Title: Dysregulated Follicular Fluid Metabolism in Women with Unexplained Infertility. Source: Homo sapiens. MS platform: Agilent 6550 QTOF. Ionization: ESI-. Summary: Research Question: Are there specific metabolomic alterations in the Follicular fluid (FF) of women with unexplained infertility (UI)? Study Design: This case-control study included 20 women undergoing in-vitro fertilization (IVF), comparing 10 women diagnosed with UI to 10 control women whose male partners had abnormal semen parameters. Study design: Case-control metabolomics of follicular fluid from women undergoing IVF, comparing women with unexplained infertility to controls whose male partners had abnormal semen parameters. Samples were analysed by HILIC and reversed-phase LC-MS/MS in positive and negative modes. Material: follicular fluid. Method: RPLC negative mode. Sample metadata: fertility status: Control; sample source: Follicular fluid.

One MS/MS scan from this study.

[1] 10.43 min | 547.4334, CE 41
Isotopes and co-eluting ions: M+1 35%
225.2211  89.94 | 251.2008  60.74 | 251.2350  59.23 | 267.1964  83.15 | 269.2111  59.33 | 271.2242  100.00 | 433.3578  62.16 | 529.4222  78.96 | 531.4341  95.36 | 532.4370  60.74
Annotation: Ion formula probably C34H59O5-. This spectrum alone may not be enough to confirm it.
